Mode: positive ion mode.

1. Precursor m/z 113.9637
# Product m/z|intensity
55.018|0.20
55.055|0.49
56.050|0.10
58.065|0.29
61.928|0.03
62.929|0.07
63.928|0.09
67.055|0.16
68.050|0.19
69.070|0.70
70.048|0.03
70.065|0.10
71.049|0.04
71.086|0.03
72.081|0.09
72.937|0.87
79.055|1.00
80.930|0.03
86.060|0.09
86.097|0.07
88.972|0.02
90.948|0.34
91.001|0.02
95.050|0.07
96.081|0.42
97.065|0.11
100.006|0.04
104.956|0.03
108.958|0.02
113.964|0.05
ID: No confident formula. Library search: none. Retention time: 10.4 min.

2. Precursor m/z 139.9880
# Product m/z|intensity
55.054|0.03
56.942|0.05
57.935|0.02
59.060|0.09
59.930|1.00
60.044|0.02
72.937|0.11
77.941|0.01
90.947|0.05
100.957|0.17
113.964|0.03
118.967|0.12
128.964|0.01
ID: Likely inorganic or metal-containing ion. Retention time: 10.4 min.

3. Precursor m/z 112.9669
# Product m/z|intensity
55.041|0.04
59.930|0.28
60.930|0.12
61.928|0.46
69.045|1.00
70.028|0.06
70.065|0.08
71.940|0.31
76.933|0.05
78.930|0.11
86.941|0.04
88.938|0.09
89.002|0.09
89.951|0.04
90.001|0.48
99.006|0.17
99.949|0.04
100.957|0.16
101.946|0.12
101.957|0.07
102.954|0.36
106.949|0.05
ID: Likely inorganic or metal-containing ion. Retention time: 10.4 min.

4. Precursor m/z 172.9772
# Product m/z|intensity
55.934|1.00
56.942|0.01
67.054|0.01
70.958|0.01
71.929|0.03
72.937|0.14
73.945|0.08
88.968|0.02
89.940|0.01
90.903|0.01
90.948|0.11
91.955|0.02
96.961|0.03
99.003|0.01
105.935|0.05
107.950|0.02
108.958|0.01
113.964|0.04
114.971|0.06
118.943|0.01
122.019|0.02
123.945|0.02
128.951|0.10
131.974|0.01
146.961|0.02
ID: Likely inorganic or metal-containing ion. Retention time: 10.4 min.

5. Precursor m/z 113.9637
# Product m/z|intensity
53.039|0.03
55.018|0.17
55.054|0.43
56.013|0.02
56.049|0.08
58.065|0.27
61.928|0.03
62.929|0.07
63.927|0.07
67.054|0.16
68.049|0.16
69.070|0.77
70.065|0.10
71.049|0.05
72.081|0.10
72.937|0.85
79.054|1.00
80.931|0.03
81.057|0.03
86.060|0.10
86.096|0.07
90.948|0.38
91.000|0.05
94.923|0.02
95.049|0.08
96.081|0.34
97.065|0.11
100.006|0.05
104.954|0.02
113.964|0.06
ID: No confident formula. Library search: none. Retention time: 10.4 min.

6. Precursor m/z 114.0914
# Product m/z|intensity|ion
55.018|0.16|C3H3O+ (loss of C3H9N)
55.054|0.38|C4H7+ (loss of C2H5NO)
55.934|0.03|
56.049|0.09|C3H6N+ (loss of C3H6O)
58.065|0.19|C3H8N+ (loss of C3H4O)
63.927|0.08|
67.054|0.16|C5H7+ (loss of CH5NO)
68.049|0.12|C4H6N+ (loss of C2H6O)
69.070|0.56|C5H9+ (loss of CH3NO)
70.065|0.08|C4H8N+ (loss of C2H4O)
71.049|0.04|C4H7O+ (loss of C2H5N)
72.081|0.12|C4H10N+ (loss of C2H2O)
72.937|0.89|
77.038|0.03|
79.054|0.83|C6H7+ (loss of H2O + NH3)
80.931|0.03|
86.060|0.08|C4H8NO+ (loss of C2H4)
86.096|0.06|C5H12N+ (loss of CO)
90.948|0.38|
91.000|0.05|
95.049|0.06|
96.081|0.31|C6H10N+ (loss of H2O)
97.065|0.08|C6H9O+ (loss of NH3)
98.008|0.02|
98.941|0.02|
100.006|0.04|
104.954|0.06|
108.958|0.02|
114.091|1.00|C6H12NO+ precursor
ID: Ion C6H12NO+, likely [M+H]+ of C6H11NO; structure open. Retention time: 10.4 min.
Ranked candidates: Caprolactam, OC1=NCCCCC1 as [M+H]+: 12%; Aminocaproic acid, NCCCCCC(=O)O as [M+H-H2O]+: 4%; Leucine, CC(C)CC(N)C(=O)O as [M+H-H2O]+: 4%; 3-iminohexan-2-one, CCCC(=N)C(C)=O as [M+H]+: 3%; other: 77%

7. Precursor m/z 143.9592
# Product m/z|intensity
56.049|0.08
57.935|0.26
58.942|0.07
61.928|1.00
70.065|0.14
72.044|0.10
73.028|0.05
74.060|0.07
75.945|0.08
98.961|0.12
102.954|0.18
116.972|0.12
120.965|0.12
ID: Likely inorganic or metal-containing ion. Retention time: 10.4 min.

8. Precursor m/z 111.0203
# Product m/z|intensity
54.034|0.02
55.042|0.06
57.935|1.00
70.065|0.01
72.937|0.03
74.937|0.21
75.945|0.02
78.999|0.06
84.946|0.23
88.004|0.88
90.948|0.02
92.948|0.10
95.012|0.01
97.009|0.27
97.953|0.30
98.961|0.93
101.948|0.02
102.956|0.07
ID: Likely inorganic or metal-containing ion. Retention time: 10.4 min.

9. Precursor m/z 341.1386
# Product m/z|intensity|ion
67.054|0.20|C5H7+
79.054|0.15|C6H7+
81.070|0.12|C6H9+
91.054|0.11|C7H7+
93.070|0.13|C7H9+
95.049|0.26|C6H7O+
95.085|0.21|C7H11+
105.070|0.20|C8H9+
107.085|0.13|C8H11+
133.028|0.20|C8H5O2+
133.065|0.22|C9H9O+
135.044|1.00|C8H7O2+
137.060|0.40|C8H9O2+
145.064|0.12|C10H9O+
145.101|0.14|C11H13+
149.060|0.11|C9H9O2+
151.076|0.22|C9H11O2+
163.075|0.16|C10H11O2+
164.079|0.15|
165.055|0.34|C9H9O3+
165.091|0.57|C10H13O2+
169.102|0.12|C13H13+
173.060|0.24|C11H9O2+
177.055|0.17|C10H9O3+
185.060|0.12|C12H9O2+
186.067|0.14|C12H10O2+•
187.076|0.38|C12H11O2+
199.076|0.18|C13H11O2+
209.061|0.13|
211.076|0.13|
225.092|0.19|C15H13O2+
227.107|0.26|C15H15O2+
235.112|0.11|C17H15O+
240.233|0.19|
265.123|0.18|C18H17O2+ (loss of C2H4O3)
269.079|0.12|
ID: Ion formula probably C20H21O5+. Retention time: 10.4 min.
Ranked candidates for C20H20O5 [M+H]+: Futoenone, COC1=CC23CC(CC(c4ccc5c(c4)OCO5)C2C)OC3=CC1=O: 20%; Burchellin, C=CCC12C=C(OC)C(=O)C=C1OC(c1ccc3c(c1)OCO3)C2C: 5%; C=CCC12C(=O)C=C(OC)C(=O)C1C(c1ccc3c(c1)OCO3)C2C: 3%; other: 72%

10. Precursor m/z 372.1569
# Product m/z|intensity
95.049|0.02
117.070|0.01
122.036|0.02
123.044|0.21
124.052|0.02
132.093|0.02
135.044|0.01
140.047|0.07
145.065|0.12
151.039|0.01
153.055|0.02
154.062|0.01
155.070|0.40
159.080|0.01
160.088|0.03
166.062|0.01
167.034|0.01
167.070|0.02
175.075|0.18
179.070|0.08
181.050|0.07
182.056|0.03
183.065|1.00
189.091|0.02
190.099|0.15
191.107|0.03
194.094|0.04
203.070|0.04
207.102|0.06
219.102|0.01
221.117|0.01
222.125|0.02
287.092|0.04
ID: Low-mass fragments fit 155.070 C8H11O3+, 123.044 C7H7O2+. Tentative formulas, best first: C17H27NO6P+ 0.50; C19H22N3O5+ 0.09. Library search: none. Retention time: 10.5 min.

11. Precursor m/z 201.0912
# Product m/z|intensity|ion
55.054|0.03|
55.934|0.26|
56.935|0.06|
57.070|0.03|
67.054|0.03|
69.070|0.03|
72.937|0.10|
79.054|0.04|
81.070|0.06|C6H9+
90.948|0.09|
91.054|0.06|C7H7+
93.070|0.06|C7H9+
95.085|0.05|
96.961|0.02|
105.070|0.10|C8H9+ (loss of C5H4O2)
107.085|0.05|
113.964|0.14|
114.948|0.02|
115.054|0.02|
117.070|0.08|C9H9+ (loss of C4H4O2)
119.085|0.07|C9H11+ (loss of C4H2O2)
128.062|0.19|C10H8+•
128.951|0.03|
129.953|0.02|
130.078|0.04|
131.086|0.12|C10H11+ (loss of C3H2O2)
131.974|0.03|
133.101|0.02|
135.945|0.02|
143.086|1.00|C11H11+ (loss of C2H2O2)
144.094|0.02|
145.101|0.20|C11H13+ (loss of C2O2)
159.117|0.10|
171.081|0.13|C12H11O+ (loss of CH2O)
186.068|0.12|C12H10O2+•
201.092|0.04|C13H13O2+ precursor
ID: Ion formula probably C13H13O2+. Retention time: 10.5 min.

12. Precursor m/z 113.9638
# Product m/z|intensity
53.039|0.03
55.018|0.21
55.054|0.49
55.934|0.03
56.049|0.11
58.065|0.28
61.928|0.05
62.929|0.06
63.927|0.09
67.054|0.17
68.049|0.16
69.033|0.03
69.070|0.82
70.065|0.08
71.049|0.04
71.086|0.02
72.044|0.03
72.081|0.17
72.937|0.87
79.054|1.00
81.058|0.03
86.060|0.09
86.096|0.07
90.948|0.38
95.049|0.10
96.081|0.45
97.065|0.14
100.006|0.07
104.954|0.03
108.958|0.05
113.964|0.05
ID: No confident formula. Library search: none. Retention time: 10.5 min.

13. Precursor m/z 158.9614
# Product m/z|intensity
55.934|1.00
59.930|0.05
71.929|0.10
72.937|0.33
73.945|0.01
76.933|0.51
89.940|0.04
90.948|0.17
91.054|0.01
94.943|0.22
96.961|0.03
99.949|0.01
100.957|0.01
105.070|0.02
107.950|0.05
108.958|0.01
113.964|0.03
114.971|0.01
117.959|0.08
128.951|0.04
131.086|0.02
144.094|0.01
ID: Likely inorganic or metal-containing ion. Retention time: 10.5 min.

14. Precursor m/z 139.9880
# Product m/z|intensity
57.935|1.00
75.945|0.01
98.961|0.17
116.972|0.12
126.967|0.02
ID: Likely inorganic or metal-containing ion. Retention time: 10.5 min.

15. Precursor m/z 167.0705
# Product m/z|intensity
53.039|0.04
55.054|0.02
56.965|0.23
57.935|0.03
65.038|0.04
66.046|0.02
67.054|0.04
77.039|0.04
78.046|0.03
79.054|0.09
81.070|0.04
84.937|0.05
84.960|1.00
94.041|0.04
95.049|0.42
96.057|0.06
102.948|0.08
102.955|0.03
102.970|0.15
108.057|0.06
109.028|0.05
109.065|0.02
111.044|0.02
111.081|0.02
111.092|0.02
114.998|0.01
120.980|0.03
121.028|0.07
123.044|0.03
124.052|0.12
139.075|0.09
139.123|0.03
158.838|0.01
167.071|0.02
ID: Ion formula C9H11O3+; adduct and structure open. Possibly formed in the source. Some main peaks are unassigned, so the spectrum may be mixed. Retention time: 10.5 min.

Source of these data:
Species: Piper
Instrument: Orbitrap ID-X
Preparation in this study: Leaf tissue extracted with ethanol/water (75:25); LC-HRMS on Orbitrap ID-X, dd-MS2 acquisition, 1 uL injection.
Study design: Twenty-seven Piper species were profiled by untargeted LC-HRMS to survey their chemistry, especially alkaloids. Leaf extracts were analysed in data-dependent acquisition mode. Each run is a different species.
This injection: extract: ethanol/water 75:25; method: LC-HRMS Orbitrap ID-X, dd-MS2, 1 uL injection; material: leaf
Title: Piper Plants LC-HRMS Screening
